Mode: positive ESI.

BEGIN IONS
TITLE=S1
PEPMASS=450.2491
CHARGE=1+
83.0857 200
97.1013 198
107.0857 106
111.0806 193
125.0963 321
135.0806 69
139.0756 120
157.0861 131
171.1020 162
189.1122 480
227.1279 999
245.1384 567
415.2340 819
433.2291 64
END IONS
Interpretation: C24H36NO7+; most likely C24H32O7 as [M+NH4]+. No structure assigned. RT 520 s.
Peaks:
- m/z 245.1384 C12H21O5+
- m/z 227.1279 C12H19O4+
- m/z 189.1122 C9H17O4+
- m/z 171.1020 C9H15O3+
- m/z 157.0861 C8H13O3+
- m/z 139.0756 C8H11O2+
- m/z 135.0806 C9H11O+
- m/z 125.0963 C8H13O+
- m/z 111.0806 C7H11O+
- m/z 107.0857 C8H11+
- m/z 97.1013 C7H13+
- m/z 83.0857 C6H11+

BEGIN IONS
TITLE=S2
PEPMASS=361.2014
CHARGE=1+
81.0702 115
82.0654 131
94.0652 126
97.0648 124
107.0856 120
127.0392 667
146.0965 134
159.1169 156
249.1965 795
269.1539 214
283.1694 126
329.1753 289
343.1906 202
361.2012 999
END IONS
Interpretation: The ion is C21H29O5+. RT 534 s.
Peaks:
- m/z 361.2012 C21H29O5+ precursor
- m/z 343.1906 C21H27O4+ (H2O lost)
- m/z 329.1753 C20H25O4+ (CH4O lost)
- m/z 283.1694 C19H23O2+ (C2H6O3 lost)
- m/z 269.1539 C18H21O2+ (C3H8O3 lost)
- m/z 159.1169 C12H15+
- m/z 127.0392 C6H7O3+
- m/z 107.0856 C8H11+
- m/z 97.0648 C6H9O+
- m/z 81.0702 C6H9+

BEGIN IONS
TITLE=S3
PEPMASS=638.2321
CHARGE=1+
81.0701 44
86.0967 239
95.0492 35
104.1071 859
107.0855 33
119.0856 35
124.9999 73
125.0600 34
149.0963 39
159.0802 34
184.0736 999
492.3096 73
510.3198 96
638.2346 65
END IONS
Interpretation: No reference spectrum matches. No formula scored well. By mass alone: 104.1071 C5H14NO+, 86.0967 C5H12N+. Commonly read as 104.1071 (choline), though other structures fit. RT 538 s.

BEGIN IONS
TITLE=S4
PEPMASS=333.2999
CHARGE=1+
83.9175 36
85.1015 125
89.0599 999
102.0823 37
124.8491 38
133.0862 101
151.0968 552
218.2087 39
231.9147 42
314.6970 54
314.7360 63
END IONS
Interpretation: [M+H]+ of C19H40O4; a weak lead is 2-[2-(2-tridecoxyethoxy)ethoxy]ethanol, CCCCCCCCCCCCCOCCOCCOCCO or something close to it. Likely class: Organooxygen compounds. RT 658 s.
Possible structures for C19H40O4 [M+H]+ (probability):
- 0.60 2-[2-(2-tridecoxyethoxy)ethoxy]ethanol, CCCCCCCCCCCCCOCCOCCOCCO
- 0.04 2-[2-[2-(11-methyldodecoxy)ethoxy]ethoxy]ethanol, CC(C)CCCCCCCCCCOCCOCCOCCO
- 0.36 not listed
Peaks:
- m/z 151.0968 C6H15O4+ (C13H26 lost)
- m/z 85.1015 C6H13+

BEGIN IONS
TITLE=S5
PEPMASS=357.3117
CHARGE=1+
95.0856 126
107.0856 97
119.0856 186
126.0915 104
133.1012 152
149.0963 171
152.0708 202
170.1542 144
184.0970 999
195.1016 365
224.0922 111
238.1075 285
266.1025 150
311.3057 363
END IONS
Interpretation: C20H41N2O3+; most likely C20H40N2O3 as [M+H]+. No structure assigned. A better scan would help confirm this. RT 585 s.
Peaks:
- m/z 311.3057 C19H39N2O+ (CH2O2 lost)
- m/z 195.1016 C11H15O3+ (C9H26N2 lost)
- m/z 184.0970 C9H14NO3+ (C11H27N lost)
- m/z 170.1542 C10H20NO+ (C10H21NO2 lost)
- m/z 152.0708 C8H10NO2+
- m/z 149.0963 C10H13O+
- m/z 133.1012 C10H13+
- m/z 126.0915 C7H12NO+
- m/z 119.0856 C9H11+
- m/z 107.0856 C8H11+
- m/z 95.0856 C7H11+

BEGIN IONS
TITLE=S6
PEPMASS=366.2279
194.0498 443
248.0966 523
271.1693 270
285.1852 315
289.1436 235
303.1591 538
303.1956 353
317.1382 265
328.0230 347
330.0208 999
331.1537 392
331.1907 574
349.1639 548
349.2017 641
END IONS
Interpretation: C20H32NO5+; most likely C20H28O5 as [M+NH4]+. No structure assigned. RT 509 s.

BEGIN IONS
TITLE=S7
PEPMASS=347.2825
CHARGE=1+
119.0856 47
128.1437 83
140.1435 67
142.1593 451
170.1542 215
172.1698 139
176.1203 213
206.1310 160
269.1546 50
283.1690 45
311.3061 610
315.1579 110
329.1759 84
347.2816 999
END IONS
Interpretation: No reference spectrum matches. No formula scored well. Mass differences fit HCl to 311.3061. By mass alone: 172.1698 C10H22NO+, 170.1542 C10H20NO+, 142.1593 C9H20N+, 140.1435 C9H18N+, 128.1437 C8H18N+, 119.0856 C9H11+. RT 541 s.

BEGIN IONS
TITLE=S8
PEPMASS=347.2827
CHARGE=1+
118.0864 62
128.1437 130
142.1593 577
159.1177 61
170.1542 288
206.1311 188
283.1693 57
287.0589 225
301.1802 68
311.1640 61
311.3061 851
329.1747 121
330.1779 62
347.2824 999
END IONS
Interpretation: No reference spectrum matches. Candidate ion formulas, none certain: C19H40ClN2O+ (score 0.11, explains 57%). Mass differences fit HCl to 311.3061. By mass alone: 170.1542 C10H20NO+, 142.1593 C9H20N+, 128.1437 C8H18N+, 118.0864 C5H12NO2+. RT 530 s.

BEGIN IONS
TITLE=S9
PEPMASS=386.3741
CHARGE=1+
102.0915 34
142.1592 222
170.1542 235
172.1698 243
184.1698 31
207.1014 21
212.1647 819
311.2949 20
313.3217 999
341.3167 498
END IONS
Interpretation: Best ion formula, uncertain: C22H48N3O2+. RT 628 s.
Peaks:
- m/z 341.3167 C20H41N2O2+ (C2H7N lost)
- m/z 313.3217 C19H41N2O+ (C3H7NO lost)
- m/z 212.1647 C12H22NO2+ (C10H26N2 lost)
- m/z 172.1698 C10H22NO+
- m/z 170.1542 C10H20NO+
- m/z 142.1592 C9H20N+

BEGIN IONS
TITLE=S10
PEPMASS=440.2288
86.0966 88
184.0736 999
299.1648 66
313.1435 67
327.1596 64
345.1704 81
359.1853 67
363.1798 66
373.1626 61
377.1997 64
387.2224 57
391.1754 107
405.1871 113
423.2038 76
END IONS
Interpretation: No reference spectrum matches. Candidate ion formulas, none certain: C22H34NO8+ (score 0.57, explains 69%). Assuming C22H34NO8+: main product ions: 391.1754 C21H27O7+, 363.1798 C20H27O6+, 359.1853 C21H27O5+, 345.1704 C20H25O5+, 327.1596 C20H23O4+, 313.1435 C19H21O4+, 299.1648 C19H23O3+. RT 501 s.

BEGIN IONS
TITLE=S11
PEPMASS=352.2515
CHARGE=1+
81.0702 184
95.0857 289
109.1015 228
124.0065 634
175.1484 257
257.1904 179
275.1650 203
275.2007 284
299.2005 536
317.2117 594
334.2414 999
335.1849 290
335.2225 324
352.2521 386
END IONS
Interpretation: Best ion formula, uncertain: C17H38NO4S+. RT 578 s.
Peaks:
- m/z 352.2521 C17H38NO4S+ precursor
- m/z 334.2414 C17H36NO3S+ (H2O lost)
- m/z 175.1484 C13H19+ (C4H19NO4S lost)
- m/z 124.0065 C2H6NO3S+
- m/z 109.1015 C8H13+
- m/z 95.0857 C7H11+
- m/z 81.0702 C6H9+

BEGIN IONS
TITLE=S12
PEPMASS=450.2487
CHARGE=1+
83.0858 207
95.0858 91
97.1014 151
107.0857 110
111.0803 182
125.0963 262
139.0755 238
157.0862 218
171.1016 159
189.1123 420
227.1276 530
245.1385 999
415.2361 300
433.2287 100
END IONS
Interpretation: Best ion formula, uncertain: C24H36NO7+. RT 511 s.
Peaks:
- m/z 415.2361 C24H33NO5+•
- m/z 245.1385 C12H21O5+
- m/z 227.1276 C12H19O4+
- m/z 189.1123 C9H17O4+
- m/z 171.1016 C9H15O3+
- m/z 157.0862 C8H13O3+
- m/z 139.0755 C8H11O2+
- m/z 125.0963 C8H13O+
- m/z 111.0803 C7H11O+
- m/z 107.0857 C8H11+
- m/z 97.1014 C7H13+
- m/z 95.0858 C7H11+
- m/z 83.0858 C6H11+

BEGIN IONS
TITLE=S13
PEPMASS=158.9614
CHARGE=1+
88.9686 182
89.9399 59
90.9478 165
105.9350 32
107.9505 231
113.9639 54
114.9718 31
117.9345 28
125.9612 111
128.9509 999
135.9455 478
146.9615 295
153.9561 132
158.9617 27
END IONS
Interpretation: Reads as inorganic or metal-containing ion. RT 812 s.

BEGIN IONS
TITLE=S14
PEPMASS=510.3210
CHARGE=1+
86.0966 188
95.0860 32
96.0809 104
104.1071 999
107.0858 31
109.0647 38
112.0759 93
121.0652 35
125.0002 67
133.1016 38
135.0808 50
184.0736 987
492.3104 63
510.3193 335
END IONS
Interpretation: A weak lead: LPC 16:1;O, C24H48NO8P, [M+H]+. RT 517 s.
Peaks:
- m/z 510.3193 C24H49NO8P+ precursor
- m/z 492.3104 C24H47NO7P+ (H2O lost)
- m/z 184.0736 C5H15NO4P+
- m/z 135.0808 C9H11O+
- m/z 125.0002 C2H6O4P+
- m/z 112.0759 C6H10NO+
- m/z 104.1071 C5H14NO+
- m/z 96.0809 C6H10N+
- m/z 86.0966 C5H12N+

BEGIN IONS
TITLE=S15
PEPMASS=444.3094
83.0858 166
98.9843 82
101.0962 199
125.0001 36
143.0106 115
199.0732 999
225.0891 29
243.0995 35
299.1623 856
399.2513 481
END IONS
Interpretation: C20H47NO7P+; most likely C20H43O7P as [M+NH4]+. No structure assigned. RT 620 s.
Possible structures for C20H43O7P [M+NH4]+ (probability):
- 0.10 CCCCCCOCCOP(=O)(OCCOCCCC)OCCOCCCC (in silico)
- 0.90 not listed
Peaks:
- m/z 399.2513 C18H40O7P+ (C2H7N lost)
- m/z 299.1623 C12H28O6P+ (C8H19NO lost)
- m/z 199.0732 C6H16O5P+
- m/z 143.0106 C2H8O5P+
- m/z 101.0962 C6H13O+
- m/z 98.9843 H4O4P+
- m/z 83.0858 C6H11+

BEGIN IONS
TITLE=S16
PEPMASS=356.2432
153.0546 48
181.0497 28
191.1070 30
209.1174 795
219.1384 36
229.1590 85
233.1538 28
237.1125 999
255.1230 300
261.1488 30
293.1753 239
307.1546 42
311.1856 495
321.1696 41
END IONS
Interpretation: C19H34NO5+; most likely C19H30O5 as [M+NH4]+. No structure assigned. RT 548 s.
Peaks:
- m/z 311.1856 C17H27O5+ (C2H7N lost)
- m/z 293.1753 C17H25O4+ (C2H9NO lost)
- m/z 255.1230 C13H19O5+ (C6H15N lost)
- m/z 229.1590 C16H21O+ (C3H13NO4 lost)
- m/z 209.1174 C12H17O3+ (C7H17NO2 lost)
- m/z 153.0546 C8H9O3+

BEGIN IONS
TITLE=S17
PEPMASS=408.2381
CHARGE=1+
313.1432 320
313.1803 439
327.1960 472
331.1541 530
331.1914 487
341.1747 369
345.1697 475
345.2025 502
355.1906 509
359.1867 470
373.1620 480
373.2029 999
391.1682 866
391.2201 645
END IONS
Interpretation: C22H34NO6+; most likely C22H30O6 as [M+NH4]+. No structure assigned. RT 530 s.
Peaks:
- m/z 359.1867 C21H27O5+ (CH7NO lost)
- m/z 355.1906 C22H27O4+ (2 H2O + NH3 lost)
- m/z 345.1697 C20H25O5+ (C2H9NO lost)
- m/z 341.1747 C21H25O4+ (CH9NO2 lost)
- m/z 331.1914 C20H27O4+ (C2H7NO2 lost)
- m/z 331.1541 C19H23O5+ (C3H11NO lost)
- m/z 327.1960 C21H27O3+ (CH7NO3 lost)
- m/z 313.1803 C20H25O3+ (C2H9NO3 lost)
- m/z 313.1432 C19H21O4+ (C3H13NO2 lost)

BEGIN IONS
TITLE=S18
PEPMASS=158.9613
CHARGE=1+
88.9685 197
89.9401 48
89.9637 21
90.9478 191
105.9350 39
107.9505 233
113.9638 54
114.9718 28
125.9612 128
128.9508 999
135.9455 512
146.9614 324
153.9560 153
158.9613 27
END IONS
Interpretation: Reads as inorganic or metal-containing ion. RT 805 s.

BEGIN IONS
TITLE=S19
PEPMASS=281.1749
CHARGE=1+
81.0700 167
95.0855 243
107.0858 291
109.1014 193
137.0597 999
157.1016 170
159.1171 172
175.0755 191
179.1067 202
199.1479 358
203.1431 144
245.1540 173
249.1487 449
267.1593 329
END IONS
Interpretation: C16H25O4+; most likely C16H24O4 as [M+H]+. No structure assigned. RT 602 s.
Peaks:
- m/z 267.1593 C15H23O4+ (CH2 lost)
- m/z 249.1487 C15H21O3+ (CH4O lost)
- m/z 245.1540 C16H21O2+ (2 H2O lost)
- m/z 203.1431 C14H19O+ (C2H6O3 lost)
- m/z 199.1479 C15H19+ (CH6O4 lost)
- m/z 179.1067 C11H15O2+ (C5H10O2 lost)
- m/z 159.1171 C12H15+ (C4H10O4 lost)
- m/z 137.0597 C8H9O2+ (C8H16O2 lost)
- m/z 109.1014 C8H13+ (C8H12O4 lost)
- m/z 107.0858 C8H11+ (C8H14O4 lost)
- m/z 95.0855 C7H11+ (C9H14O4 lost)
- m/z 81.0700 C6H9+

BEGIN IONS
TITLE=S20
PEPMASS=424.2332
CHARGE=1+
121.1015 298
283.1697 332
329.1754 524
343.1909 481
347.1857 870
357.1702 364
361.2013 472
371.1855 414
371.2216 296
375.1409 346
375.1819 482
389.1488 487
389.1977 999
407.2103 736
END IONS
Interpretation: C22H34NO7+; most likely C22H30O7 as [M+NH4]+. No structure assigned. RT 508 s.
Peaks:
- m/z 371.1855 C22H27O5+ (2 H2O + NH3 lost)
- m/z 361.2013 C21H29O5+ (CH5NO2 lost)
- m/z 357.1702 C21H25O5+ (CH9NO2 lost)
- m/z 347.1857 C20H27O5+ (C2H7NO2 lost)
- m/z 343.1909 C21H27O4+ (CH7NO3 lost)
- m/z 329.1754 C20H25O4+ (C2H9NO3 lost)
- m/z 283.1697 C19H23O2+ (C3H11NO5 lost)
- m/z 121.1015 C9H13+

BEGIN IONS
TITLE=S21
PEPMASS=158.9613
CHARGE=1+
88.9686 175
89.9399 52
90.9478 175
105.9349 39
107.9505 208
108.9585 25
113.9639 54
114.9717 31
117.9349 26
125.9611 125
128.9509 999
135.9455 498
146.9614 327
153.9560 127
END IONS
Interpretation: Reads as inorganic or metal-containing ion. RT 817 s.

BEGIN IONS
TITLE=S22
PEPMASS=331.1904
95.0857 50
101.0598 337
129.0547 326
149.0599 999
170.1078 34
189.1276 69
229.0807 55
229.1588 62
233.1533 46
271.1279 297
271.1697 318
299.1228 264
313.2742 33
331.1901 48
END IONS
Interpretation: C20H27O4+; most likely C20H26O4 as [M+H]+. No structure assigned. RT 626 s.
Possible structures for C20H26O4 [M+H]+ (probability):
- 0.08 COC(=O)C1(C)CCCC2(C)c3cc(OC(C)=O)ccc3CCC12
- 0.05 COC(=O)C1(C)CCCC2(C)c3cc(O)c(C=O)c(C)c3CCC12
- 0.87 not listed
Peaks:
- m/z 331.1901 C20H27O4+ precursor
- m/z 271.1697 C18H23O2+ (C2H4O2 lost)
- m/z 233.1533 C15H21O2+ (C5H6O2 lost)
- m/z 229.1588 C16H21O+ (C4H6O3 lost)
- m/z 189.1276 C13H17O+ (C7H10O3 lost)
- m/z 149.0599 C9H9O2+ (C11H18O2 lost)
- m/z 129.0547 C6H9O3+
- m/z 101.0598 C5H9O2+
- m/z 95.0857 C7H11+

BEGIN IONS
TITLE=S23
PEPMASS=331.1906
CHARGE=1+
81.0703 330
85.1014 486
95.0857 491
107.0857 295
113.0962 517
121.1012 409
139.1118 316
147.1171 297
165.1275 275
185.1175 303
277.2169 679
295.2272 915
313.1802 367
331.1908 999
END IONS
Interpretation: The ion is C20H27O4+. RT 535 s.
Peaks:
- m/z 331.1908 C20H27O4+ precursor
- m/z 313.1802 C20H25O3+ (H2O lost)
- m/z 185.1175 C10H17O3+ (C10H10O lost)
- m/z 165.1275 C11H17O+ (C9H10O3 lost)
- m/z 147.1171 C11H15+ (C9H12O4 lost)
- m/z 139.1118 C9H15O+ (C11H12O3 lost)
- m/z 121.1012 C9H13+
- m/z 113.0962 C7H13O+
- m/z 107.0857 C8H11+
- m/z 95.0857 C7H11+
- m/z 85.1014 C6H13+
- m/z 81.0703 C6H9+

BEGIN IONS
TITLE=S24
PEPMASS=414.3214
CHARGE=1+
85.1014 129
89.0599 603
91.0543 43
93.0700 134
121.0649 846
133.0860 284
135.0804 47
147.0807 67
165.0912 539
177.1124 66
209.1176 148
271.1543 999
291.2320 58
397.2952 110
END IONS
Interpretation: C23H44NO5+; most likely C23H40O5 as [M+NH4]+. No structure assigned. RT 640 s.
Possible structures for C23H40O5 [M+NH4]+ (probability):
- 0.30 CCCCCCC(C)(C)c1ccc(OCCOCCOCCOCCO)cc1
- 0.70 not listed
Peaks:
- m/z 397.2952 C23H41O5+ (NH3 lost)
- m/z 271.1543 C14H23O5+ (C9H21N lost)
- m/z 209.1176 C12H17O3+
- m/z 165.0912 C10H13O2+
- m/z 147.0807 C10H11O+
- m/z 135.0804 C9H11O+
- m/z 121.0649 C8H9O+
- m/z 93.0700 C7H9+
- m/z 91.0543 C7H7+
- m/z 85.1014 C6H13+

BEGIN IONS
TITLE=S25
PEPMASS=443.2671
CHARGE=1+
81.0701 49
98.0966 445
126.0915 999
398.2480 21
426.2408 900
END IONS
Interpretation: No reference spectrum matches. Candidate ion formulas, none certain: C27H36N2NaO2+ (score 0.58, explains 96%). If right, neutral C27H36N2O2, [M+Na]+. Assuming C27H36N2NaO2+: fragments: 426.2408 C27H33NNaO2+, 126.0915 C7H12NO+, 98.0966 C6H12N+, 81.0701 C6H9+. Mass differences fit NH3 to 426.2408. RT 638 s.

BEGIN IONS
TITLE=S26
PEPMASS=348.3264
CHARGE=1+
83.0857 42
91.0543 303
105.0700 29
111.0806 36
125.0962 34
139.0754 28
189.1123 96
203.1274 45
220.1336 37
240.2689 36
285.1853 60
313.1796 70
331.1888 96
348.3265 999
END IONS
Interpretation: Best ion formula, uncertain: C23H42NO+. RT 573 s.
Peaks:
- m/z 348.3265 C23H42NO+ precursor
- m/z 240.2689 C16H34N+ (C7H8O lost)
- m/z 125.0962 C8H13O+
- m/z 111.0806 C7H11O+
- m/z 105.0700 C8H9+
- m/z 91.0543 C7H7+
- m/z 83.0857 C6H11+

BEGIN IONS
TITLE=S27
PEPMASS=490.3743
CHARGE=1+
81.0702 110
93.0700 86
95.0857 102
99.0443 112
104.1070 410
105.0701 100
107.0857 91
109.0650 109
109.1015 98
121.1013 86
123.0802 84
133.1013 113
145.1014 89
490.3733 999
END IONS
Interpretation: [M+H]+ of C26H51NO7; a weak lead is LDGCC 16:0, CCCCCCCCCCCCCCCC(=O)OCC(O)COC(OCC[N+](C)(C)C)C(=O)[O-] or something close to it. A better scan would help confirm this. RT 594 s.
Possible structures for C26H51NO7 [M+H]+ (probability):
- 0.65 LDGCC 16:0, CCCCCCCCCCCCCCCC(=O)OCC(O)COC(OCC[N+](C)(C)C)C(=O)[O-]
- 0.35 not listed
Peaks:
- m/z 490.3733 C26H52NO7+ precursor
- m/z 145.1014 C11H13+
- m/z 133.1013 C10H13+
- m/z 123.0802 C8H11O+
- m/z 121.1013 C9H13+
- m/z 109.1015 C8H13+
- m/z 109.0650 C7H9O+
- m/z 107.0857 C8H11+
- m/z 105.0701 C8H9+
- m/z 104.1070 C5H14NO+
- m/z 99.0443 C5H7O2+
- m/z 95.0857 C7H11+
- m/z 93.0700 C7H9+
- m/z 81.0702 C6H9+

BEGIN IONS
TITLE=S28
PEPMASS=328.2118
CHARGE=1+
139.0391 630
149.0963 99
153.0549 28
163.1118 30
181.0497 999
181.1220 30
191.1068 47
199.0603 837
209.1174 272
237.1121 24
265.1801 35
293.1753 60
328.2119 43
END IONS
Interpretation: C17H30NO5+; most likely C17H26O5 as [M+NH4]+. No structure assigned. RT 547 s.
Peaks:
- m/z 328.2119 C17H30NO5+ precursor
- m/z 293.1753 C17H25O4+ (H2O + NH3 lost)
- m/z 209.1174 C12H17O3+ (C5H13NO2 lost)
- m/z 199.0603 C9H11O5+ (C8H19N lost)
- m/z 149.0963 C10H13O+ (C7H17NO4 lost)
- m/z 139.0391 C7H7O3+ (C10H23NO2 lost)

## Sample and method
Source given for the study: Ocean Environmental Samples
Acquired on: Q Exactive
Run details: method: Q Exactive LC-MS
Dataset: 220420 PlumesBlooms EnvMetabOrbi
